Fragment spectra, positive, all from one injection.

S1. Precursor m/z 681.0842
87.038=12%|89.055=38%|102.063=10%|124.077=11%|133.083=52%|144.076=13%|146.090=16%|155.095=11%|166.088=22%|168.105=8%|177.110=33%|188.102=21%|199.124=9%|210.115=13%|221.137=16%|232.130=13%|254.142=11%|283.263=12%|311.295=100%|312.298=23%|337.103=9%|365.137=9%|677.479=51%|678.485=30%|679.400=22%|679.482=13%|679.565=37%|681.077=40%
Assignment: Low-mass fragments fit 146.090 C5H12N3O2+. Observed at 5.1 min.

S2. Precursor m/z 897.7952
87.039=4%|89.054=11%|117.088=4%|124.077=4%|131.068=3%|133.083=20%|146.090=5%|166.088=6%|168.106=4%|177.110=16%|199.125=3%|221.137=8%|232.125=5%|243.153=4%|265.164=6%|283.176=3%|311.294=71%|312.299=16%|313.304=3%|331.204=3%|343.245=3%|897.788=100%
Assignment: Low-mass fragments fit 146.090 C5H12N3O2+, 124.077 C7H10NO+. Observed at 5.2 min.

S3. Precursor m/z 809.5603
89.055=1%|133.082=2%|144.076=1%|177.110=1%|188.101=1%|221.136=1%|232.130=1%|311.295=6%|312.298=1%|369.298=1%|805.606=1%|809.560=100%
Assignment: Tentative composition C42H81O14+. (p = 0.66). Observed at 5.2 min.
Ranked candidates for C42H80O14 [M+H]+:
- CCCCCCCCCCCCCCCCCC(=O)OCCOCCOCCOCCOCCOCCOCCOCCOCCOC(=O)CCCCC(=O)O, p=0.43
- other, p=0.57
Peaks:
- 177.110: C8H17O4+
- 221.136: C10H21O5+
- 311.295: C20H39O2+
- 369.298: C22H41O4+
- 809.560: C42H81O14+ precursor

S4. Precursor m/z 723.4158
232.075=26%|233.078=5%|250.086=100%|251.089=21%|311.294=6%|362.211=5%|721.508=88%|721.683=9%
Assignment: Tentative composition C48H55N2O4+. Another ion of the same compound would help confirm this. (p = 0.89). Observed at 5.2 min.
Peaks:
- 232.075: C16H10NO+
- 250.086: C16H12NO2+
- 311.294: C20H39O2+
- 362.211: C24H28NO2+

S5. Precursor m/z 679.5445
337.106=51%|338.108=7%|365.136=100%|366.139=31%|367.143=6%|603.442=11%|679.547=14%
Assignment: Tentative composition C39H76NaO7+. Another ion of the same compound would help confirm this. Observed at 6.2 min.

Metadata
Sample origin: Homo sapiens
Instrument: maXis
Material: skin
Clinical group: healthy
Data set: DrugMetabolism
Accession: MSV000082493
